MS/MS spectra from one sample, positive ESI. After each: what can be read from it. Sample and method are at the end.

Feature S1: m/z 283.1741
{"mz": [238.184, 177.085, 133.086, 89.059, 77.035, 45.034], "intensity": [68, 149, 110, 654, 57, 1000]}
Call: Tentatively Hexaethylene glycol, OCCOCCOCCOCCOCCOCCO (C12H26O7, [M+H]+). Another ion of the same compound would help confirm this. Confidence 0.52. RT 796 s.
Peak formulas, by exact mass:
m/z 45.034 C2H5O+
m/z 89.059 C4H9O2+ loss of C8H18O5
m/z 133.086 C6H13O3+ loss of C6H14O4

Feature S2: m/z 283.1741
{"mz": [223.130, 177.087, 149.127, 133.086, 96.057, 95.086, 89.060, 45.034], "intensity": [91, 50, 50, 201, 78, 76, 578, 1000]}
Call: Tentatively Hexaethylene glycol, OCCOCCOCCOCCOCCOCCO (C12H26O7, [M+H]+). Confidence 0.68. RT 832 s.
Chance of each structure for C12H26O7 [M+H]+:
Hexaethylene glycol, OCCOCCOCCOCCOCCOCCO: 68%
other: 32%
Peak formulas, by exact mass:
m/z 45.034 C2H5O+
m/z 89.060 C4H9O2+ loss of C8H18O5
m/z 95.086 C7H11+ loss of C5H16O7
m/z 133.086 C6H13O3+ loss of C6H14O4

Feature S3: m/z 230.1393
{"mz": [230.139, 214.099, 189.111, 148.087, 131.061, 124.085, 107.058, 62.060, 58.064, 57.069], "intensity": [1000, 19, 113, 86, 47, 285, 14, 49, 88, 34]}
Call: Ion formula C12H16N5+; adduct and structure open. A better scan would help confirm this. RT 857 s.

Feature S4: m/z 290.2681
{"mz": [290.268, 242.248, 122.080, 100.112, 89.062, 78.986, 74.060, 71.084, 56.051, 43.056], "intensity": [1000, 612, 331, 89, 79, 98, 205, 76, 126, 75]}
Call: Tentatively N,N-bis(2-hydroxyethyl)dodecan-1-amine oxide, CCCCCCCCCCCC[N+]([O-])(CCO)CCO or a related isomer (C16H35NO3, [M+H]+). Confidence 0.50. RT 797 s.
Chance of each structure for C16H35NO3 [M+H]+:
N,N-bis(2-hydroxyethyl)dodecan-1-amine oxide, CCCCCCCCCCCC[N+]([O-])(CCO)CCO: 38%
other: 62%
Peak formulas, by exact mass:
m/z 74.060 C3H8NO+
m/z 100.112 C6H14N+ loss of C10H22O3
m/z 122.080 C4H12NO3+ loss of C12H24
m/z 242.248 C15H32NO+ loss of CH4O2
m/z 290.268 precursor

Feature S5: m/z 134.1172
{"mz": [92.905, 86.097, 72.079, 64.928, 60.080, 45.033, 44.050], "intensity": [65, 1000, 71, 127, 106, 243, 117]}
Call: Ion C6H16NO2+, likely [M+H]+ of C6H15NO2; structure open. Confidence 0.90. RT 888 s.
Peak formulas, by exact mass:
m/z 44.050 C2H6N+ loss of C4H10O2
m/z 45.033 C2H5O+ loss of C4H11NO
m/z 86.097 C5H12N+ loss of CH4O2

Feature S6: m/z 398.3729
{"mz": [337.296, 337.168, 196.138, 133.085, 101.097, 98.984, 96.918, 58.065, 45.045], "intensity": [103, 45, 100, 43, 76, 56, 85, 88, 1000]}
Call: Low-mass fragments fit 58.065 C3H8N+. Ranked ion formulas (unconfirmed): C23H48N3O2+ (45% of fragment height). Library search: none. RT 922 s.

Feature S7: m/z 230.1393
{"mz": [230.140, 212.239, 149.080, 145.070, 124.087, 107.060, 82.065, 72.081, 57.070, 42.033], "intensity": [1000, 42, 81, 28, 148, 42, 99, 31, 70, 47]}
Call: Ion formula probably C12H16N5+. Confidence 0.79. RT 890 s.
Peak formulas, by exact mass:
m/z 42.033 C2H4N+ loss of C10H12N4
m/z 57.070 C4H9+ loss of C8H7N5
m/z 72.081 C4H10N+ loss of C8H6N4
m/z 82.065 C5H8N+ loss of C7H8N4
m/z 107.060 C6H7N2+ loss of C6H9N3
m/z 124.087 C6H10N3+ loss of C6H6N2
m/z 230.140 precursor

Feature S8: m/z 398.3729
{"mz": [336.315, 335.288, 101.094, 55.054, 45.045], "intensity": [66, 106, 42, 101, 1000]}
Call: Low-mass fragments fit 55.054 C4H7+. Ranked ion formulas (unconfirmed): C23H48N3O2+ (59% of fragment height). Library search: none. RT 886 s.

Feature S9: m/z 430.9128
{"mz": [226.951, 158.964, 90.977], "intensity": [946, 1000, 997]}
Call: Likely salt cluster ion: C6H6O12Na7+. Confidence 0.84. RT 933 s.

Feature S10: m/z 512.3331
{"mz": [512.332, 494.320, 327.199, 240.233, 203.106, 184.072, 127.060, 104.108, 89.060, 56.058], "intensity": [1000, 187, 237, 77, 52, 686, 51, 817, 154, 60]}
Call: A weak lead: LPC 16:0;O, C24H50NO8P, [M+H]+. Confidence 0.93. RT 817 s.
Peak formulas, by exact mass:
m/z 89.060 C4H9O2+
m/z 104.108 C5H14NO+
m/z 184.072 C5H15NO4P+
m/z 203.106 C13H15O2+
m/z 240.233 C15H30NO+
m/z 512.332 precursor

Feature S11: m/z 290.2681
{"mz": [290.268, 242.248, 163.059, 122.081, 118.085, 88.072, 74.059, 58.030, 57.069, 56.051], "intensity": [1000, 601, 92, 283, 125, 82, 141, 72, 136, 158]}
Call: Ion C16H36NO3+, likely [M+H]+ of C16H35NO3; structure open. A better scan would help confirm this. Confidence 0.78. RT 896 s.
Chance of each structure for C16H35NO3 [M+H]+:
N,N-bis(2-hydroxyethyl)dodecan-1-amine oxide, CCCCCCCCCCCC[N+]([O-])(CCO)CCO: 37%
other: 63%
Peak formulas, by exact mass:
m/z 57.069 C4H9+
m/z 74.059 C3H8NO+
m/z 122.081 C4H12NO3+ loss of C12H24
m/z 242.248 C15H32NO+ loss of CH4O2
m/z 290.268 precursor

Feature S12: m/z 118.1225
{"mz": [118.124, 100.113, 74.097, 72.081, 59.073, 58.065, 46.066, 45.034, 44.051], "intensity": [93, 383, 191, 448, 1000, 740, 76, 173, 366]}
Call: Likely N,N-Diethylethanolamine, CCN(CC)CCO (C6H15NO, [M+H]+). Class: Organonitrogen compounds. Confidence 0.80. RT 809 s.
Chance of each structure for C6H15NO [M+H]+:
N,N-Diethylethanolamine, CCN(CC)CCO: 80%
other: 20%
Peak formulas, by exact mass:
m/z 45.034 C2H5O+ loss of C4H11N
m/z 46.066 C2H8N+ loss of C4H8O
m/z 58.065 C3H8N+ loss of C3H8O
m/z 72.081 C4H10N+ loss of C2H6O
m/z 74.097 C4H12N+ loss of C2H4O
m/z 100.113 C6H14N+ loss of H2O
m/z 118.124 precursor

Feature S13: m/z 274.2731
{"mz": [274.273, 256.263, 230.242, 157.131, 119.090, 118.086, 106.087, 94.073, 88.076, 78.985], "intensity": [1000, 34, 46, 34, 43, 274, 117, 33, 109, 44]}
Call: Ion formula C16H36NO2+; adduct and structure open. Confidence 0.99. RT 847 s.
Chance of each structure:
Palmitic acid, CCCCCCCCCCCCCCCC(=O)O as [M+NH4]+: 30%
Lauryldiethanolamine, CCCCCCCCCCCCN(CCO)CCO as [M+H]+: 17%
other: 53%
Peak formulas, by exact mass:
m/z 88.076 C4H10NO+ loss of C12H26O
m/z 118.086 C5H12NO2+ loss of C11H24
m/z 256.263 C16H34NO+ loss of H2O
m/z 274.273 precursor

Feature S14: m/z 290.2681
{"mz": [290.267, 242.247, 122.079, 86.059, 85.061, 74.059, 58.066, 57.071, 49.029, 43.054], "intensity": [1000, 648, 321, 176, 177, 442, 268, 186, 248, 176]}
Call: Tentatively N,N-bis(2-hydroxyethyl)dodecan-1-amine oxide, CCCCCCCCCCCC[N+]([O-])(CCO)CCO or a related isomer (C16H35NO3, [M+H]+). Class: Organonitrogen compounds. Confidence 0.53. RT 859 s.
Chance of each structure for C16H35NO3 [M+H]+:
N,N-bis(2-hydroxyethyl)dodecan-1-amine oxide, CCCCCCCCCCCC[N+]([O-])(CCO)CCO: 53%
other: 47%
Peak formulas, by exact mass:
m/z 43.054 C3H7+
m/z 57.071 C4H9+
m/z 58.066 C3H8N+
m/z 74.059 C3H8NO+
m/z 86.059 C4H8NO+
m/z 242.247 C15H32NO+ loss of CH4O2
m/z 290.267 precursor

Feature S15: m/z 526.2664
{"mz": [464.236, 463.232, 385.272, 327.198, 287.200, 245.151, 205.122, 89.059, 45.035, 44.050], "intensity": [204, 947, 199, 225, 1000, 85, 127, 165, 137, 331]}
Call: Low-mass fragments fit 89.059 C4H9O2+, 44.050 C2H6N+. Formula: undetermined. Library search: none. RT 807 s.

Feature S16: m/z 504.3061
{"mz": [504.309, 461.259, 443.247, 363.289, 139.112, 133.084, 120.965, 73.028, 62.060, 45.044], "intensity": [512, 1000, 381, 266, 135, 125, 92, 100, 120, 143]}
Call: Ion formula C23H48NNaO7P+; adduct and structure open. A better scan would help confirm this. Much of the strong signal is not assigned to this ion. RT 826 s.

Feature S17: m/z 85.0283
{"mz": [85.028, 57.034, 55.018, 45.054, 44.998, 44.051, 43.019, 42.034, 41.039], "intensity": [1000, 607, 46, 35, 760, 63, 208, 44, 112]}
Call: Ion formula probably C4H5O2+. Possibly formed in the source. Confidence 0.86. RT 858 s.
Peak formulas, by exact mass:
m/z 41.039 C3H5+ loss of CO2
m/z 44.998 CHO2+ loss of C3H4
m/z 55.018 C3H3O+ loss of CH2O
m/z 57.034 C3H5O+ loss of CO
m/z 85.028 precursor

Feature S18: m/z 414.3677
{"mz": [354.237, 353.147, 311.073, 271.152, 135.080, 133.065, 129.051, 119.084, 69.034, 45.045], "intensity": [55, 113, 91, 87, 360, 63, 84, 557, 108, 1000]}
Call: Low-mass fragments fit 69.034 C4H5O+. Ranked ion formulas (unconfirmed): C23H48N3O3+ (61% of fragment height). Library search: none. RT 908 s.

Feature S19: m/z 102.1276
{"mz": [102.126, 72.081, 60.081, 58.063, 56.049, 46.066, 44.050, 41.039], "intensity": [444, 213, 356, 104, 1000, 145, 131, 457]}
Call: Ion C6H16N+, likely [M+H]+ of C6H15N; structure open. RT 882 s.

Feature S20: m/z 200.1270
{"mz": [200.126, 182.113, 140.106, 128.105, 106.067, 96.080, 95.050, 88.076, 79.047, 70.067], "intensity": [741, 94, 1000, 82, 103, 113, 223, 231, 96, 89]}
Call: Ion C10H18NO3+, likely [M+H]+ of C10H17NO3; structure open. Confidence 0.74. RT 867 s.
Peak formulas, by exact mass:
m/z 88.076 C4H10NO+ loss of C6H8O2
m/z 95.050 C6H7O+ loss of C4H11NO2
m/z 96.080 C6H10N+ loss of C4H8O3
m/z 140.106 C8H14NO+ loss of C2H4O2
m/z 200.126 precursor

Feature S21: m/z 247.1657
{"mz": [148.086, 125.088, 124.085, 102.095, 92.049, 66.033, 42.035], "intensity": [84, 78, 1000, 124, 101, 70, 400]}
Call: Ion formula probably C12H19N6+. Another ion of the same compound would help confirm this. RT 853 s.

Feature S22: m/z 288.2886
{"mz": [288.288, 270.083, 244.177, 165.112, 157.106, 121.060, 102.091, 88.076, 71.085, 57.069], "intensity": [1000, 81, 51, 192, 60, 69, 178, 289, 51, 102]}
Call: Ion formula C17H38NO2+; adduct and structure open. Confidence 0.94. RT 871 s.
Chance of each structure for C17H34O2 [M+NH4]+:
Methyl hexadecanoate, CCCCCCCCCCCCCCCC(=O)OC: 29%
FA 17:0, CCCCCCCCCCCCCCCCC(=O)O: 16%
other: 55%
Peak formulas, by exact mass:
m/z 57.069 C4H9+
m/z 71.085 C5H11+
m/z 88.076 C4H10NO+
m/z 102.091 C5H12NO+ loss of C12H26O
m/z 288.288 precursor

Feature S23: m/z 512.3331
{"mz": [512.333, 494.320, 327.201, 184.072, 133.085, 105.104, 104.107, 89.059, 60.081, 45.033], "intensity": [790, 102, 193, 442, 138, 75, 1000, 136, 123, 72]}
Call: A weak lead: LPC 16:0;O, C24H50NO8P, [M+H]+. A better scan would help confirm this. Confidence 0.69. RT 853 s.
Peak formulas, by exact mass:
m/z 45.033 C2H5O+
m/z 60.081 C3H10N+
m/z 89.059 C4H9O2+
m/z 104.107 C5H14NO+
m/z 133.085 C6H13O3+
m/z 184.072 C5H15NO4P+
m/z 512.333 precursor

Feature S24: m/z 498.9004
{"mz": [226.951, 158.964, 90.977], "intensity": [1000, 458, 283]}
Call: Reads as inorganic or metal-containing ion. Confidence 0.80. RT 935 s.

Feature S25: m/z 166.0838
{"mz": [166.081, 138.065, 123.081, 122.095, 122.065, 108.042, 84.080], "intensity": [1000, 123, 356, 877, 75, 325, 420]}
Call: Precursor loses CO2 to 122.095. Low-mass fragments fit 138.065 C6H8N3O+, 84.080 C5H10N+. Formula: undetermined. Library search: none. RT 838 s.

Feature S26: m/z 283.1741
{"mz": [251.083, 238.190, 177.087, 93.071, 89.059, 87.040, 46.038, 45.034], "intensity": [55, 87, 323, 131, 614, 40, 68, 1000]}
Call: Ion formula probably C12H27O7+. A better scan would help confirm this. Confidence 0.73. RT 898 s.
Chance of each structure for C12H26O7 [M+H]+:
Hexaethylene glycol, OCCOCCOCCOCCOCCOCCO: 24%
other: 76%
Peak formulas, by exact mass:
m/z 45.034 C2H5O+
m/z 89.059 C4H9O2+ loss of C8H18O5

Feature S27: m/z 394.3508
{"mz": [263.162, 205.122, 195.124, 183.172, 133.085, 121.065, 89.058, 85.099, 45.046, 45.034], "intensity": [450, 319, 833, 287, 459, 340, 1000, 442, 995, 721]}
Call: Ion formula C21H48NO5+; adduct and structure open. A better scan would help confirm this. Much of the strong signal is not assigned to this ion. RT 894 s.

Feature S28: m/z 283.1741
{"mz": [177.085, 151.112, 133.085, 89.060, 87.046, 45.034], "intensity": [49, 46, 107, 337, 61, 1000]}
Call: Tentatively Hexaethylene glycol, OCCOCCOCCOCCOCCOCCO (C12H26O7, [M+H]+). Confidence 0.69. RT 864 s.
Chance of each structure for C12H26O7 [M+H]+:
Hexaethylene glycol, OCCOCCOCCOCCOCCOCCO: 69%
other: 31%
Peak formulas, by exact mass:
m/z 45.034 C2H5O+
m/z 89.060 C4H9O2+ loss of C8H18O5
m/z 133.085 C6H13O3+ loss of C6H14O4
m/z 151.112 C10H15O+ loss of C2H12O6

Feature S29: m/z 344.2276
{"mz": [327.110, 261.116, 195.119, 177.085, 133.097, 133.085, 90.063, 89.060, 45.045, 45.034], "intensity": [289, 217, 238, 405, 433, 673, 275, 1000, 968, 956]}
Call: Low-mass fragments fit 89.060 C4H9O2+, 45.034 C2H5O+. Formula: undetermined. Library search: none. RT 872 s.

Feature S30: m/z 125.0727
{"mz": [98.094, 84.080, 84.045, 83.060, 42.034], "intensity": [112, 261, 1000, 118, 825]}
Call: Low-mass fragments fit 84.045 C4H6NO+, 83.060 C4H7N2+, 42.034 C2H4N+. Formula: undetermined. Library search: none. RT 877 s.

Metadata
Species: Homo sapiens
Acquired on: 6545 Q-TOF LC/MS
Study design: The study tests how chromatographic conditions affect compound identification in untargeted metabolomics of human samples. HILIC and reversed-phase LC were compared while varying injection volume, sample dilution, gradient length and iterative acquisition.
Run details: dose: 2 uL injection
Project: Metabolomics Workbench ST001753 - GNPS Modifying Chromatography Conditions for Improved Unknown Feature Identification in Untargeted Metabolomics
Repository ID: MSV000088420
